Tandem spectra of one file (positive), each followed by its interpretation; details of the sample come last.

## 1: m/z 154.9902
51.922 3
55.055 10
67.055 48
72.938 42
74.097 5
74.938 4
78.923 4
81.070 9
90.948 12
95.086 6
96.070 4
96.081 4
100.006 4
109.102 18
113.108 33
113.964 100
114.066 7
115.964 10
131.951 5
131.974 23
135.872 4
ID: Probably not a sample metabolite as such: iron adduct ion, FeC4H7N2O+. Confidence 0.94. Retention time: 6.1 min.

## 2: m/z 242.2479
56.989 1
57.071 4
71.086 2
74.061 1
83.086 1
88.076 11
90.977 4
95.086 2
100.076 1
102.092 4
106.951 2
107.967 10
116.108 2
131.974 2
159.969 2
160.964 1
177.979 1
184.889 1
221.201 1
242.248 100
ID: [M+H]+ of C15H31NO; a weak lead is Pentadecanamide, CCCCCCCCCCCCCCC(N)=O or something close to it. Class: Fatty Acyls. Confidence 0.60. Retention time: 6.1 min.
Assigned peaks: 57.071 = C4H9+; 71.086 = C5H11+; 74.061 = C3H8NO+; 83.086 = C6H11+; 88.076 = C4H10NO+; 95.086 = C7H11+; 100.076 = C5H10NO+; 102.092 = C5H12NO+; 116.108 = C6H14NO+; 242.248 = C15H32NO+ (precursor)
Chance of each structure for C15H31NO [M+H]+: Pentadecanamide, CCCCCCCCCCCCCCC(N)=O (0.60); other (0.40)

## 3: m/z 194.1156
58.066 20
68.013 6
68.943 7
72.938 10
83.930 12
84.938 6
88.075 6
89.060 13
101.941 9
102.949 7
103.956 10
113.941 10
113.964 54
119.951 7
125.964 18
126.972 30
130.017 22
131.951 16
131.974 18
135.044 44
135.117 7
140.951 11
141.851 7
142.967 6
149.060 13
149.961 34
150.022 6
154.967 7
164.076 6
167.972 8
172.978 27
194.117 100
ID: Reads as inorganic or metal-containing ion. This scan alone may not settle the call. Confidence 0.78. Retention time: 6.1 min.

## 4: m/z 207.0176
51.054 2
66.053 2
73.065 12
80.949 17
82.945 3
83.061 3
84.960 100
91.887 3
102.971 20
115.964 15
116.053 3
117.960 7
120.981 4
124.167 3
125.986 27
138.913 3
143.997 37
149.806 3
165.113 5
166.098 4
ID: Reads as inorganic or metal-containing ion. Confidence 0.80. Retention time: 6.1 min.

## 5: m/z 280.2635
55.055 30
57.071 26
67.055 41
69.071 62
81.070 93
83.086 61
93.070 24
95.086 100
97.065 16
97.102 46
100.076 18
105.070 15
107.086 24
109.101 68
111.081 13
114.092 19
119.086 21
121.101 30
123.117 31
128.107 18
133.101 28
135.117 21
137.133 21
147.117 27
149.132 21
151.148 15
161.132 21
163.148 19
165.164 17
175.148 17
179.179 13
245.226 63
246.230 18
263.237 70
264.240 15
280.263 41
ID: A weak lead: FA 18:2 amide, C18H33NO, [M+H]+. Confidence 0.66. Retention time: 6.2 min.
Assigned peaks: 55.055 = C4H7+; 57.071 = C4H9+; 67.055 = C5H7+; 69.071 = C5H9+; 81.070 = C6H9+; 83.086 = C6H11+; 93.070 = C7H9+; 95.086 = C7H11+; 97.065 = C6H9O+; 97.102 = C7H13+; 100.076 = C5H10NO+; 105.070 = C8H9+; 107.086 = C8H11+; 109.101 = C8H13+; 111.081 = C7H11O+; 114.092 = C6H12NO+; 119.086 = C9H11+; 121.101 = C9H13+; 123.117 = C9H15+; 128.107 = C7H14NO+; 133.101 = C10H13+; 135.117 = C10H15+; 137.133 = C10H17+; 147.117 = C11H15+; 149.132 = C11H17+; 151.148 = C11H19+; 163.148 = C12H19+; 165.164 = C12H21+; 179.179 = C13H23+; 245.226 = C18H29+ loss of H2O + NH3; 263.237 = C18H31O+ loss of NH3; 280.263 = C18H34NO+ (precursor)

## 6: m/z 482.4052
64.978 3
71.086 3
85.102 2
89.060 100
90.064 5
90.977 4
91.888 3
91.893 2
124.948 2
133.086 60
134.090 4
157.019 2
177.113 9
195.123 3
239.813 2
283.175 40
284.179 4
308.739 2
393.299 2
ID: Likely formula C25H52O7 ([M+NH4]+, ion C25H56NO7+). Confidence 0.87. Retention time: 6.2 min.
Assigned peaks: 283.175 = C12H27O7+
Chance of each structure for C25H52O7 [M+NH4]+: CCCCCCCCCCCCCOCCOCCOCCOCCOCCOCCO (0.27); CCCCCCCCCCCC(C)OCCOCCOCCOCCOCCOCCO (in silico) (0.08); other (0.65)

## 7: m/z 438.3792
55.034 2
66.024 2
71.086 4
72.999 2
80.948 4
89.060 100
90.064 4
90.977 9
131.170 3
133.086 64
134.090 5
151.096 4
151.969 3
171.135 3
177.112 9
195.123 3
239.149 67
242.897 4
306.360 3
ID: Likely formula C23H48O6 ([M+NH4]+, ion C23H52NO6+). Confidence 0.90. Retention time: 6.3 min.
Assigned peaks: 151.096 = C6H15O4+; 239.149 = C10H23O6+
Chance of each structure for C23H48O6 [M+NH4]+: 2-[2-[2-[2-(2-tridecoxyethoxy)ethoxy]ethoxy]ethoxy]ethanol, CCCCCCCCCCCCCOCCOCCOCCOCCOCCO (0.13); CCCCCCCCCCCC(C)OCCOCCOCCOCCOCCO (in silico) (0.08); CCCCCCCC(CCCCC)OCCOCCOCCOCCOCCO (0.03); other (0.76)

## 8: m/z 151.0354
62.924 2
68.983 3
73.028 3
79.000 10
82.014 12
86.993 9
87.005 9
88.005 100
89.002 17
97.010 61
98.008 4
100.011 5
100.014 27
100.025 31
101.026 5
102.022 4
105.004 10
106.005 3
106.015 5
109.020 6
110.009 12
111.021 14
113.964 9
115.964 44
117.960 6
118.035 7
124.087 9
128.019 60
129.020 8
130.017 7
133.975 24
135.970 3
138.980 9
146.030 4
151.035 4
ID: Probably not a sample metabolite as such: magnesium adduct ion, MgC5H7N2O2+. This scan alone may not settle the call. Confidence 0.73. Retention time: 6.3 min.

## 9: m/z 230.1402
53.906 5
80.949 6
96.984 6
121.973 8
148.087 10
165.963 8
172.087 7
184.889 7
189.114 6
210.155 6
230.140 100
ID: Ion formula probably C12H16N5+. This scan alone may not settle the call. Retention time: 6.3 min.

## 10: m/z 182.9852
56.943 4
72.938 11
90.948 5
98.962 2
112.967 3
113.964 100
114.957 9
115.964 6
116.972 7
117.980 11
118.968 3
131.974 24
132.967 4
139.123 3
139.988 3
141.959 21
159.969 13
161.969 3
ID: Reads as inorganic or metal-containing ion. Confidence 0.80. Retention time: 6.3 min.

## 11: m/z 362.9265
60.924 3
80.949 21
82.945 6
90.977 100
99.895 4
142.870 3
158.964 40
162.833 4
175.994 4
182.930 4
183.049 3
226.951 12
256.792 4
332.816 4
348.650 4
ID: Probably not a sample metabolite as such: salt cluster ion, C5H5O10Na6+. Confidence 0.94. Retention time: 6.3 min.

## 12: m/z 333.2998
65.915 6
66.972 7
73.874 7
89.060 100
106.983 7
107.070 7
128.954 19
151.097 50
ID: [M+H]+ of C19H40O4; a weak lead is 2-[2-(2-tridecoxyethoxy)ethoxy]ethanol, CCCCCCCCCCCCCOCCOCCOCCO or something close to it. Class: Organooxygen compounds. Confidence 0.69. Retention time: 6.3 min.
Assigned peaks: 107.070 = C4H11O3+; 151.097 = C6H15O4+
Chance of each structure for C19H40O4 [M+H]+: 2-[2-(2-tridecoxyethoxy)ethoxy]ethanol, CCCCCCCCCCCCCOCCOCCOCCO (0.69); other (0.31)

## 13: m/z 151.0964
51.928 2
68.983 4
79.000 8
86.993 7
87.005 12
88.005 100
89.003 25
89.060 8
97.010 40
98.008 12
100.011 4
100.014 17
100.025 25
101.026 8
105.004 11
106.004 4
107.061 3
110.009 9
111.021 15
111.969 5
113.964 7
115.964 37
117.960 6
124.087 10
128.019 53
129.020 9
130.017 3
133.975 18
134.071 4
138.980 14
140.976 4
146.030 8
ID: Ion formula probably C6H15O4+. Some main peaks are unassigned, so the spectrum may be mixed. Retention time: 6.3 min.

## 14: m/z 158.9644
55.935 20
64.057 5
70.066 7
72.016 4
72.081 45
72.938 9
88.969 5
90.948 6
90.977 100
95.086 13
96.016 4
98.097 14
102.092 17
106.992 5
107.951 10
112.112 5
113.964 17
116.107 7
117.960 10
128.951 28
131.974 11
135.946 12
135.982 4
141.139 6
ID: Reads as inorganic or metal-containing ion. This scan alone may not settle the call. Confidence 0.78. Retention time: 6.3 min.

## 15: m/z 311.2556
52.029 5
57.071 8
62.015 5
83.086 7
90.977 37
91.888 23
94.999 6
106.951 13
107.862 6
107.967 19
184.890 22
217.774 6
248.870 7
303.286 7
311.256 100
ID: Ion formula C17H36NaO3+; adduct and structure open. Another ion of the same compound would help confirm this. Some main peaks are unassigned, so the spectrum may be mixed. Retention time: 6.3 min.

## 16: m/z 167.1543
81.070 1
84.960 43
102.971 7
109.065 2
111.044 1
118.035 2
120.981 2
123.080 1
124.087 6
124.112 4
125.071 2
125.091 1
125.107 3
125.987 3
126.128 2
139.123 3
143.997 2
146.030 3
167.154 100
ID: Ion formula probably C10H19N2+. This spectrum alone may not be enough to confirm it. Retention time: 6.4 min.

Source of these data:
MS platform: Q Exactive
Study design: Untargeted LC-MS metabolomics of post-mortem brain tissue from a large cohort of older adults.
This injection: run type: blank
Study: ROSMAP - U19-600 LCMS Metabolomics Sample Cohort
